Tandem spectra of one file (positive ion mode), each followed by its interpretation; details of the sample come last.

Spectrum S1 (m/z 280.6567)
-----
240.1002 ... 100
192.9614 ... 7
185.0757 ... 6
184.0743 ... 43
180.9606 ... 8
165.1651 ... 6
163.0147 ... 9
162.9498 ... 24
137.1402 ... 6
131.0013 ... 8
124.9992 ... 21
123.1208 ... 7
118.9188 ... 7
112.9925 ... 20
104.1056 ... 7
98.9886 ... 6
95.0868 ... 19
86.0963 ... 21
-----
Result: Likely inorganic or metal-containing ion. This scan alone may not settle the call. (p = 0.75). Retention 443 s.

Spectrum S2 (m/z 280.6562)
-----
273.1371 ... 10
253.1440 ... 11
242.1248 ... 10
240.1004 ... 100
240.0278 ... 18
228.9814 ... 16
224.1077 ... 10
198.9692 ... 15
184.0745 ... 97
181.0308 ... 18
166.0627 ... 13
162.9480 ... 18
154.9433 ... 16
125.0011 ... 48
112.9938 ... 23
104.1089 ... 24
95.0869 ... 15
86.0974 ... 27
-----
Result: Likely inorganic or metal-containing ion. This scan alone may not settle the call. (p = 0.75). Retention 444 s.

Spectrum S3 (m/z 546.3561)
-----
546.3572 ... 94 C28H53NO7P+ (precursor)
544.3381 ... 44
528.3441 ... 7 C28H51NO6P+ (H2O lost)
485.2648 ... 11
340.2967 ... 6
339.2888 ... 11 C21H39O3+
185.0779 ... 4
184.0744 ... 100 C5H15NO4P+
146.9829 ... 16
125.0010 ... 14 C2H6O4P+
105.1111 ... 3
104.1080 ... 36 C5H14NO+
86.0976 ... 12 C5H12N+
-----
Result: Likely the lipid LPC 20:3 (C28H52NO7P, [M+H]+). (p = 0.71). Retention 445 s.

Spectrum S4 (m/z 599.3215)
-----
582.3022 ... 3
581.3102 ... 17 C27H50O11P+ (H2O lost)
564.3030 ... 4
563.2918 ... 5
545.3488 ... 3
487.7421 ... 3
459.7631 ... 4
420.2584 ... 4
340.2950 ... 26
339.2900 ... 100 C21H39O3+
335.0815 ... 4
265.2531 ... 5 C18H33O+
261.0395 ... 4
173.0189 ... 3
155.0109 ... 11 C3H8O5P+
95.0858 ... 4 C7H11+
-----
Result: Tentatively the lipid LPI 18:1 (C27H51O12P, [M+H]+). This scan alone may not settle the call. (p = 0.69). Retention 446 s.

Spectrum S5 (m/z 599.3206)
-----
581.3167 ... 8 C27H50O11P+ (H2O lost)
564.2910 ... 7
563.2925 ... 16
427.3138 ... 3
419.1953 ... 4
401.2450 ... 3
341.2954 ... 4
340.2940 ... 9
339.2922 ... 100 C21H39O3+
335.0725 ... 6
318.1291 ... 3
264.2693 ... 3
261.0412 ... 4
247.2516 ... 5
155.0114 ... 15 C3H8O5P+
141.1210 ... 3
104.1130 ... 4
95.0863 ... 4 C7H11+
-----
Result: Likely the lipid LPI 18:1 (C27H51O12P, [M+H]+). (p = 0.74). Retention 448 s.

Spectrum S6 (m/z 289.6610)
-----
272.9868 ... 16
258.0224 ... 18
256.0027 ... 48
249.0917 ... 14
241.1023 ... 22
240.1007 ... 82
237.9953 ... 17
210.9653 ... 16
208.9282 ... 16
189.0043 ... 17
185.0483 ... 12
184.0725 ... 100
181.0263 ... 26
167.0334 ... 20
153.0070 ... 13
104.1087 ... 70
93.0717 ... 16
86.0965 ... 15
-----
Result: By mass alone: 86.0965 C5H12N+. Retention 452 s.

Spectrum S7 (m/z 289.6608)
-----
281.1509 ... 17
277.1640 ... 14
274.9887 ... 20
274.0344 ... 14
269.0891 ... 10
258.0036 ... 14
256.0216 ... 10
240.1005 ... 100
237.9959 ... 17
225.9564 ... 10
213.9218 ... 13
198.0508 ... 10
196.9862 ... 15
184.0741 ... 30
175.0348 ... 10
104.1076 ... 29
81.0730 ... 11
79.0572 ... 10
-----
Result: No annotation. Retention 454 s.

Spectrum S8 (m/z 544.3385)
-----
544.3385 ... 100
542.3320 ... 4
541.8227 ... 5
541.3339 ... 12
486.2643 ... 9
485.2630 ... 47 C23H43NaO7P+ (C3H9N lost)
451.2692 ... 3
340.2994 ... 3
339.2903 ... 8
317.1387 ... 3
185.0827 ... 6 C9H13O4+
184.0729 ... 11
146.9816 ... 18 C2H5NaO4P+
140.0703 ... 4
124.9991 ... 4
105.1108 ... 3
104.1086 ... 43 C5H14NO+
86.0964 ... 4 C5H12N+
-----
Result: Tentatively the lipid LPC 18:1 (C26H52NO7P, [M+Na]+). (p = 0.52). Retention 456 s.

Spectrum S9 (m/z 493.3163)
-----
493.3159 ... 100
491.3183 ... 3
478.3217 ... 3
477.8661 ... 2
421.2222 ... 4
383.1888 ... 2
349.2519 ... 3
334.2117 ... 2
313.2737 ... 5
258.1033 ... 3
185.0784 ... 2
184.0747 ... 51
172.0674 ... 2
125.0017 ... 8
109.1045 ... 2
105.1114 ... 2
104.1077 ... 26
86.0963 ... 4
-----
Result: By mass alone: 104.1077 C5H14NO+, 86.0963 C5H12N+. Commonly read as 104.1077 (choline), though other structures fit. Retention 457 s.

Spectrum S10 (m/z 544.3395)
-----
544.3373 ... 100 C26H52NNaO7P+ (precursor)
542.3270 ... 7
541.8290 ... 5
541.3366 ... 9
507.4983 ... 7
486.2721 ... 12
485.2673 ... 48 C23H43NaO7P+ (C3H9N lost)
485.2141 ... 6
406.3068 ... 5
381.2217 ... 4 C19H35NaO4P+
339.2940 ... 8
185.0786 ... 6
184.0738 ... 80
146.9845 ... 9 C4H4O4P+
140.0703 ... 4
124.9997 ... 11
104.1088 ... 59 C5H14NO+
86.0963 ... 12 C5H12N+
-----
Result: Ion formula probably C26H52NNaO7P+. Class: Glycerophospholipids. (p = 0.61). Retention 458 s.

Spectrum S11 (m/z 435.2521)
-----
417.2390 ... 26 C21H38O6P+ (H2O lost)
338.2763 ... 18
337.2762 ... 100 C21H37O3+ (H3PO4 lost)
264.2420 ... 17
263.2385 ... 81 C18H31O+
245.2272 ... 42 C18H29+
175.0993 ... 7
173.0243 ... 10
155.0120 ... 28 C3H8O5P+
151.1077 ... 10
137.1320 ... 8 C10H17+
133.0979 ... 13
123.1170 ... 18 C9H15+
121.1030 ... 9 C9H13+
109.1025 ... 9 C8H13+
98.9854 ... 13 H4O4P+
97.1007 ... 8 C7H13+
95.0870 ... 11 C7H11+
-----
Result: Tentatively the lipid LPA 18:2 (C21H39O7P, [M+H]+). (p = 0.52). Retention 460 s.

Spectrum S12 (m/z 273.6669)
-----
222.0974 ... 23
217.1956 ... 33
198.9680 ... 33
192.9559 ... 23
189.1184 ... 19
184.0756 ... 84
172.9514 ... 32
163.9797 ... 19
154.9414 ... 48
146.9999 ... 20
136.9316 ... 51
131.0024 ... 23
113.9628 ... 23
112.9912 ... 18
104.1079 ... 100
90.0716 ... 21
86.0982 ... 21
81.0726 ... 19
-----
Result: Likely inorganic or metal-containing ion. This scan alone may not settle the call. (p = 0.78). Retention 465 s.

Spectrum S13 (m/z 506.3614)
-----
506.3635 ... 100 C26H53NO6P+ (precursor)
241.1035 ... 1
240.1010 ... 9 C8H19NO5P+
185.0778 ... 1
184.0739 ... 38 C5H15NO4P+
181.0277 ... 8 C5H10O5P+
166.0637 ... 9 C5H13NO3P+
125.0006 ... 19 C2H6O4P+
105.1108 ... 2
104.1078 ... 45 C5H14NO+
86.0963 ... 10 C5H12N+
-----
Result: Tentatively the lipid LPC O-18:2 (C26H52NO6P, [M+H]+). (p = 0.51). Retention 468 s.

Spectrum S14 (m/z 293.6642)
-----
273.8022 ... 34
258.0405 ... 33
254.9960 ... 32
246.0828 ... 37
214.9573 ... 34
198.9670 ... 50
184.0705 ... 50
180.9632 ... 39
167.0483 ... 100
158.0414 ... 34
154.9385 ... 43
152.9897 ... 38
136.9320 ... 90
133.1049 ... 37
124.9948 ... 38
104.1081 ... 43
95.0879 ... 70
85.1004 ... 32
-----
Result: By mass alone: 85.1004 C6H13+. Retention 469 s.

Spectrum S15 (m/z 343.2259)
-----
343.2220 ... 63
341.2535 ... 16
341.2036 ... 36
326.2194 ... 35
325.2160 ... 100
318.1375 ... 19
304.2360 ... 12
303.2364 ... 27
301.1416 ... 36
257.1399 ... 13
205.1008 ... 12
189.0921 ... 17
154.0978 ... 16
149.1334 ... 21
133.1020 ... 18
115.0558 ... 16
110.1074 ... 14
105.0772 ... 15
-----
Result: Precursor loses H2O to 325.2160. By mass alone: 149.1334 C11H17+, 133.1020 C10H13+, 115.0558 C9H7+. Retention 469 s.

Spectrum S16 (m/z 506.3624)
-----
506.3616 ... 100 C26H53NO6P+ (precursor)
504.3412 ... 6
503.3525 ... 3
496.2381 ... 3
367.2003 ... 2
353.3552 ... 3
341.2292 ... 3
304.6744 ... 3
240.1026 ... 7
184.0753 ... 48
181.0276 ... 10 C5H10O5P+
124.9987 ... 18
105.1058 ... 2
104.1076 ... 60 C5H14NO+
104.0863 ... 3
87.1019 ... 6
87.0447 ... 4 C4H7O2+
86.0993 ... 6
-----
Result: Likely formula C26H52NO6P ([M+H]+, ion C26H53NO6P+). This scan alone may not settle the call. (p = 0.84). Retention 470 s.

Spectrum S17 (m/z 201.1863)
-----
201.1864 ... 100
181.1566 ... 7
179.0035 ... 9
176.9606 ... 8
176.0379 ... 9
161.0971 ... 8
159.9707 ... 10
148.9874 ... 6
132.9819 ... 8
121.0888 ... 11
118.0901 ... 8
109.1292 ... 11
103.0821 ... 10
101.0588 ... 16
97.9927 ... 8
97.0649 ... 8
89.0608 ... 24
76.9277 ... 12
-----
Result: Ion formula C12H25O2+; adduct and structure open. This scan alone may not settle the call. Retention 470 s.

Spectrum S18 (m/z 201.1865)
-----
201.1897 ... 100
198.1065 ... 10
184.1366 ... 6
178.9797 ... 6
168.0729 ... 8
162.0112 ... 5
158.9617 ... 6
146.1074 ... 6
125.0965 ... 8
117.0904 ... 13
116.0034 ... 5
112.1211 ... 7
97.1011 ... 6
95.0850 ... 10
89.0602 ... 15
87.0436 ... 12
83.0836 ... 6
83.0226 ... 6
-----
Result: By mass alone: 97.1011 C7H13+, 89.0602 C4H9O2+. Commonly read as 89.0602 (polyethylene glycol unit), though other structures fit. Retention 472 s.

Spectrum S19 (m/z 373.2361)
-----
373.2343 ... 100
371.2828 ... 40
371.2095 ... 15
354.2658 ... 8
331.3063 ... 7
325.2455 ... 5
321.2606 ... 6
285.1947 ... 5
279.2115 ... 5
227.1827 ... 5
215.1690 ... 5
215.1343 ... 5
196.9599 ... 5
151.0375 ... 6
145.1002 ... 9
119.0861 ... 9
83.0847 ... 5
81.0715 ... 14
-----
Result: Ion formula probably C21H34NaO4+. Retention 472 s.

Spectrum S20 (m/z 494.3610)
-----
494.3626 ... 91 C25H53NO6P+ (precursor)
491.2827 ... 5
473.8155 ... 5
473.2652 ... 5
419.2249 ... 6
417.2377 ... 5
413.0743 ... 4
353.0649 ... 5
281.2094 ... 5
240.1001 ... 13 C8H19NO5P+
216.0661 ... 8
185.0791 ... 17
184.0733 ... 100 C5H15NO4P+
166.0634 ... 14 C5H13NO3P+
125.0011 ... 26 C2H6O4P+
105.1137 ... 5
104.1080 ... 59 C5H14NO+
86.0614 ... 13 C4H8NO+
-----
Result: Likely formula C25H52NO6P ([M+H]+, ion C25H53NO6P+). (p = 0.93). Retention 473 s.

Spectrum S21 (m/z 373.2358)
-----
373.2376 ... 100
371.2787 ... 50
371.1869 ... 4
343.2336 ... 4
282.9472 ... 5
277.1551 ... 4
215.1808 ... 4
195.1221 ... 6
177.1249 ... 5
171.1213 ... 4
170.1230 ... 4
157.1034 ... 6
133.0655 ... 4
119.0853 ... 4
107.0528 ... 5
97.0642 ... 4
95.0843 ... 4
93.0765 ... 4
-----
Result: Ion formula probably C21H34NaO4+. This scan alone may not settle the call. Retention 473 s.

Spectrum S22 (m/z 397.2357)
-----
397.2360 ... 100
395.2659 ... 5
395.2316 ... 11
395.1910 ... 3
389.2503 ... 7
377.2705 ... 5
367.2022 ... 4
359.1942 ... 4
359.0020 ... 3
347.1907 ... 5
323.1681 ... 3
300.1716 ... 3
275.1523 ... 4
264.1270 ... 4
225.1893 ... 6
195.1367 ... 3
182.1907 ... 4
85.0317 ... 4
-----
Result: Ion formula probably C23H34NaO4+. This scan alone may not settle the call. Retention 473 s.

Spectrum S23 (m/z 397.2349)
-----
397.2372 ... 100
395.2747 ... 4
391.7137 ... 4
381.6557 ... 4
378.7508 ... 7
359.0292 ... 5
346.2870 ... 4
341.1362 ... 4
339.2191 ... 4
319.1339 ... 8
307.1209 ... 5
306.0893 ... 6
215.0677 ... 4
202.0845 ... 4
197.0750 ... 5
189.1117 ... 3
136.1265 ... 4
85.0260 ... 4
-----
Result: Ion formula probably C23H34NaO4+. This scan alone may not settle the call. Retention 474 s.

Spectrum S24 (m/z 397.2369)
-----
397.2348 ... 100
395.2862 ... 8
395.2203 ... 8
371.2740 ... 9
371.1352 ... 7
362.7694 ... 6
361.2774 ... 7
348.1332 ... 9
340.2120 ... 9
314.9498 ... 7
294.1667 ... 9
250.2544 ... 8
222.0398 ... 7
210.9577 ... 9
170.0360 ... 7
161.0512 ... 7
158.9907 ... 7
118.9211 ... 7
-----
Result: Ion formula probably C23H34NaO4+. This scan alone may not settle the call. Retention 476 s.

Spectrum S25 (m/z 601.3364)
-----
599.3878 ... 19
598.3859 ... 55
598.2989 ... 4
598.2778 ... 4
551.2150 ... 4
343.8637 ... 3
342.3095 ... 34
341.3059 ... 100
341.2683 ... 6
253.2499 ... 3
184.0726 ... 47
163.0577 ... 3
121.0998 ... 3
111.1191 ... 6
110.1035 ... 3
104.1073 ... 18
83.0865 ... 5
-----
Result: By mass alone: 104.1073 C5H14NO+, 83.0865 C6H11+. Commonly read as 104.1073 (choline), though other structures fit. Retention 476 s.

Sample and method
Organism: Homo sapiens
Acquired on: maXis 4G
Preparation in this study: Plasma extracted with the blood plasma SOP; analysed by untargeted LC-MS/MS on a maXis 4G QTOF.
Clinical group: healthy
Material: blood plasma
Project: Nobel twin study blood plasma
